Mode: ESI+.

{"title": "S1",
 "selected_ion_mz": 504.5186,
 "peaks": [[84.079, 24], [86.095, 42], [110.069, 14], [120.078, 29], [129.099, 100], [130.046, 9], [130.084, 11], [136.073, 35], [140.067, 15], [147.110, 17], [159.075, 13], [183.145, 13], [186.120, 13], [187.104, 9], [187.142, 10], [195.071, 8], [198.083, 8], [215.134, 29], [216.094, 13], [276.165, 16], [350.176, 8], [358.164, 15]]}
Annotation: Small ions: 147.110 C6H15N2O2+, 86.095 C5H12N+, 84.079 C5H10N+. Observed at 196 s.

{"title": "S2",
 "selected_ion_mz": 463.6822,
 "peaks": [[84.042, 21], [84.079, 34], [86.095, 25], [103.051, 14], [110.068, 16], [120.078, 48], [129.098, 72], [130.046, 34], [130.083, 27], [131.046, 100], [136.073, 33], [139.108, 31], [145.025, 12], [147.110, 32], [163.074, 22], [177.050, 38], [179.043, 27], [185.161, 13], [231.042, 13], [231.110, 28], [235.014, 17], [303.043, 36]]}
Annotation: Small ions: 86.095 C5H12N+, 84.079 C5H10N+. Observed at 194 s.

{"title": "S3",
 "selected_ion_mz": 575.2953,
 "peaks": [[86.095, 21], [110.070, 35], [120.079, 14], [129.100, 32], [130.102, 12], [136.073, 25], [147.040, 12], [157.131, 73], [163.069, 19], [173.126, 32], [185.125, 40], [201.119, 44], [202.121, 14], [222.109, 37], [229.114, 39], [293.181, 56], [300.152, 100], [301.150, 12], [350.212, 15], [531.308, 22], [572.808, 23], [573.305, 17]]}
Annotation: C24H43N6O10+; most likely C24H42N6O10 as [M+H]+. No structure assigned. Class: Polypeptides. This scan alone may not settle the call. Observed at 166 s.
Assigned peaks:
- 86.095 C5H12N+
- 110.070 C5H8N3+
- 157.131 C8H17N2O+
- 163.069 C5H11N2O4+
- 300.152 C13H22N3O5+
- 531.308 C23H43N6O8+ loss of CO2

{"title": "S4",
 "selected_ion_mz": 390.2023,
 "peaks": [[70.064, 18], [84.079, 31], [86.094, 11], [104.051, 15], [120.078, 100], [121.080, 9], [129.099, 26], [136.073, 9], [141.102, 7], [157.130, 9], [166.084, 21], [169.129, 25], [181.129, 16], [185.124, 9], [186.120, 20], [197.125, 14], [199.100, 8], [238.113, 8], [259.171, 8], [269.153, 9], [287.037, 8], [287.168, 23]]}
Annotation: Small ions: 141.102 C7H13N2O+, 86.094 C5H12N+, 84.079 C5H10N+, 70.064 C4H8N+. Observed at 194 s.

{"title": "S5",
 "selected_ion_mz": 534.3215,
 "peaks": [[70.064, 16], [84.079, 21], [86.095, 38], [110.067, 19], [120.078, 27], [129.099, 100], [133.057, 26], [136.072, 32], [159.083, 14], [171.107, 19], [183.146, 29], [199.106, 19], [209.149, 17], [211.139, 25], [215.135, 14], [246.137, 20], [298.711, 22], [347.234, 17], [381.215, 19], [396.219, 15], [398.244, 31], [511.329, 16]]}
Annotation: Small ions: 86.095 C5H12N+, 84.079 C5H10N+, 70.064 C4H8N+. Observed at 207 s.

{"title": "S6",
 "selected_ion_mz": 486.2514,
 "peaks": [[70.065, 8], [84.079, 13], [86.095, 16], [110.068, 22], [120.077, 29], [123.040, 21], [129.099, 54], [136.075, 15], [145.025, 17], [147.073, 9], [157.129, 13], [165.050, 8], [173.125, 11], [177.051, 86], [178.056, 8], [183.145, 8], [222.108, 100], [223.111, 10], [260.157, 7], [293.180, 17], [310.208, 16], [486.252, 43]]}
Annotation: C26H36N3O6+; most likely C26H35N3O6 as [M+H]+. No structure assigned. This scan alone may not settle the call. Observed at 189 s.
Ranked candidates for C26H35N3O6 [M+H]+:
- COc1cc(C=CC(=O)NCCCCNCCCNC(=O)CCc2ccc(O)c(O)c2)ccc1O (in silico) (14%)
- something else (86%)
Assigned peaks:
- 70.065 C4H8N+
- 84.079 C5H10N+
- 86.095 C5H12N+
- 123.040 C2H7N2O4+
- 136.075 C8H10NO+
- 147.073 C5H11N2O3+
- 165.050 C4H9N2O5+
- 260.157 C11H22N3O4+
- 310.208 C16H28N3O3+
- 486.252 C26H36N3O6+ precursor

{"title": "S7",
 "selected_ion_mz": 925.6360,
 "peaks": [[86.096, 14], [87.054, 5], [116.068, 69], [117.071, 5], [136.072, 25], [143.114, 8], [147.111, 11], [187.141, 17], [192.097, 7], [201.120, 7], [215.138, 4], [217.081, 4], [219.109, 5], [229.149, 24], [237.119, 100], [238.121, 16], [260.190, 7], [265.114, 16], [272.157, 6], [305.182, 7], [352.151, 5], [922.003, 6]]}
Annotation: Small ions: 116.068 C5H10NO2+, 86.096 C5H12N+. Observed at 290 s.

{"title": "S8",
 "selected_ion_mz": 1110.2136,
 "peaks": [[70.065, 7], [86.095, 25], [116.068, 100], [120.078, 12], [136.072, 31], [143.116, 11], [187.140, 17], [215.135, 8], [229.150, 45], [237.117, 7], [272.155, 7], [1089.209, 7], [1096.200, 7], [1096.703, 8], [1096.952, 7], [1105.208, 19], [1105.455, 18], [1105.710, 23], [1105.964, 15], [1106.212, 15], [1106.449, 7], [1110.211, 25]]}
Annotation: Small ions: 116.068 C5H10NO2+, 86.095 C5H12N+, 70.065 C4H8N+. Observed at 280 s.

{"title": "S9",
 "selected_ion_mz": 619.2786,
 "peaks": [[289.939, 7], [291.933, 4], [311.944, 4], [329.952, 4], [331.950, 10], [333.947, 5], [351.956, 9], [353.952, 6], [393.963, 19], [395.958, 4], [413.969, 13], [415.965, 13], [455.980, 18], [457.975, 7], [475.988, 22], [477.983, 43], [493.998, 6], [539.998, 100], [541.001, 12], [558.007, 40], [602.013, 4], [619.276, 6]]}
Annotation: Composition C27H49NaO12P+; not identified further. This ion alone may not settle the call. Some main peaks are unassigned, so the spectrum may be mixed. Observed at 364 s.

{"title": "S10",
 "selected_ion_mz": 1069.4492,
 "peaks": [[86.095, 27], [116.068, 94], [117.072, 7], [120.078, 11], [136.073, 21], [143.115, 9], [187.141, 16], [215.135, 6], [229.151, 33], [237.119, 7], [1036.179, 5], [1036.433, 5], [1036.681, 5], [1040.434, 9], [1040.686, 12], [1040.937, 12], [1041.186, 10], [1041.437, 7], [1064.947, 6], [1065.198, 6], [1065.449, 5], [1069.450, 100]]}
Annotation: Small ions: 116.068 C5H10NO2+, 86.095 C5H12N+. Observed at 283 s.

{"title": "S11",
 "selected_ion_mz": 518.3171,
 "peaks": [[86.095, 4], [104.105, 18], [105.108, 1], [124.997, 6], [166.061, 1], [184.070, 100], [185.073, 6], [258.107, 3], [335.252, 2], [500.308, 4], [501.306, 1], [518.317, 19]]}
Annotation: C26H49NO7P+; most likely C26H48NO7P as [M+H]+. No structure assigned. Class: Glycerophospholipids. Observed at 359 s.
Assigned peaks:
- 104.105 C5H14NO+
- 124.997 C2H6O4P+
- 184.070 C5H15NO4P+
- 500.308 C26H47NO6P+ loss of H2O
- 518.317 C26H49NO7P+ precursor

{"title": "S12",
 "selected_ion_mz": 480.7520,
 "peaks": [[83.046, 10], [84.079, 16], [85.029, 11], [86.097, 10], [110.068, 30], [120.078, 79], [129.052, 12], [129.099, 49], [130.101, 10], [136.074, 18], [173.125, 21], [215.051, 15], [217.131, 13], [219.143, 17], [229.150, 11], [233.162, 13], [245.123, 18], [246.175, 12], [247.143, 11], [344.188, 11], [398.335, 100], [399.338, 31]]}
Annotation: Small ions: 86.097 C5H12N+, 85.029 C4H5O2+, 84.079 C5H10N+. Observed at 253 s.

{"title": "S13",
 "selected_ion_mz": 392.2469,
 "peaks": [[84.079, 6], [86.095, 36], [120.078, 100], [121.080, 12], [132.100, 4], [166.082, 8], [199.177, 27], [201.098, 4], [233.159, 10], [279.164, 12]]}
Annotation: Small ions: 86.095 C5H12N+, 84.079 C5H10N+. Observed at 225 s.

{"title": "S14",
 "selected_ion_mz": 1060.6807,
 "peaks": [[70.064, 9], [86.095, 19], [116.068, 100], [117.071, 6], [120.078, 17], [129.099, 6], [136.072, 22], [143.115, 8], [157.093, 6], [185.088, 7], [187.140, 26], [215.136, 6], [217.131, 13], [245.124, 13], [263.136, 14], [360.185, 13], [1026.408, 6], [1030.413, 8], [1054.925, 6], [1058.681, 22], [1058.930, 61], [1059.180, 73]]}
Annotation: Small ions: 116.068 C5H10NO2+, 86.095 C5H12N+, 70.064 C4H8N+. Observed at 277 s.

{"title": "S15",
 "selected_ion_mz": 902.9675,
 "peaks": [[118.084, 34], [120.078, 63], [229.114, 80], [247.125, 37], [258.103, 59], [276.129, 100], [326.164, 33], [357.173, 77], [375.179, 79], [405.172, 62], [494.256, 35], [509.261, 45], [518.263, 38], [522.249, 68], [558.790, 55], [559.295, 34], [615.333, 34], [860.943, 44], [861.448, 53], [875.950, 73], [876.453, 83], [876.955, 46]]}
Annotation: Mass differences fit HCN to 875.950. Small ions: 118.084 C5H12NO2+. Observed at 266 s.

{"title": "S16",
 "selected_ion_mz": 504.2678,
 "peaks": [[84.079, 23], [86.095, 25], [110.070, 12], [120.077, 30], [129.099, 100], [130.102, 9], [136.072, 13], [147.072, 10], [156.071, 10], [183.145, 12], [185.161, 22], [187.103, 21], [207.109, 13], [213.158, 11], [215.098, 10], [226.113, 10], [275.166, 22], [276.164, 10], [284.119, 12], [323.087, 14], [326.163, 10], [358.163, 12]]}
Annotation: Tentative composition C26H38N3O7+. This ion alone may not settle the call. Observed at 197 s.
Assigned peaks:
- 84.079 C5H10N+
- 86.095 C5H12N+
- 110.070 C5H8N3+
- 207.109 C11H15N2O2+
- 213.158 C11H21N2O2+
- 284.119 C12H18N3O5+
- 323.087 C14H15N2O7+
- 358.163 C20H24NO5+

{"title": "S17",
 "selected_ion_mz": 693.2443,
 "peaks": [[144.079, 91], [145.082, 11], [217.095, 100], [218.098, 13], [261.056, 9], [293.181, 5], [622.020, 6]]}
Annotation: Unknown. Observed at 94 s.

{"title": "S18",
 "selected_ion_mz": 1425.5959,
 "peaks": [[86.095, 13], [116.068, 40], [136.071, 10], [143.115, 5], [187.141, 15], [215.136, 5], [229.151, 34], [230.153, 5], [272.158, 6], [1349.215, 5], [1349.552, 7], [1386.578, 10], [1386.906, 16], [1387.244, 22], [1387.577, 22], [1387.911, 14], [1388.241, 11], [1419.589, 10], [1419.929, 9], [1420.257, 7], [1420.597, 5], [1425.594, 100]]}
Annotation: Small ions: 116.068 C5H10NO2+, 86.095 C5H12N+. Observed at 283 s.

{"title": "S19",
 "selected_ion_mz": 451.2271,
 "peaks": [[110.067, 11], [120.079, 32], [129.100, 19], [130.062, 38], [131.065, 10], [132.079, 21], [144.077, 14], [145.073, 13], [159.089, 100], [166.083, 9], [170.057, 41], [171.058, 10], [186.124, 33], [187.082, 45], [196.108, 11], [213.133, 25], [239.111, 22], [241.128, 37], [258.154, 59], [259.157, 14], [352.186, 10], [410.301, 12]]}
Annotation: Tentatively CC(C)C(NC(=O)C(N)Cc1c[nH]c2ccccc12)C(=O)NC(Cc1ccccc1)C(=O)O or a related isomer (C25H30N4O4, [M+H]+). Class: Polypeptides. Observed at 231 s.
Ranked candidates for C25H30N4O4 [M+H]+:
- CC(C)C(NC(=O)C(N)Cc1c[nH]c2ccccc12)C(=O)NC(Cc1ccccc1)C(=O)O (67%)
- something else (33%)
Assigned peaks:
- 132.079 C9H10N+
- 145.073 C9H9N2+
- 159.089 C10H11N2+
- 213.133 C9H17N4O2+
- 239.111 C10H15N4O3+
- 241.128 C10H17N4O3+
- 352.186 C22H26NO3+ loss of C3H5N3O

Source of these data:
Species: Solanum tuberosum
MS platform: maXis
Preparation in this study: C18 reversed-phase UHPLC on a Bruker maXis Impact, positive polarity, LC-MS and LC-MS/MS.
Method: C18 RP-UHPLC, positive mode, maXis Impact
Dataset: Food potato 2018
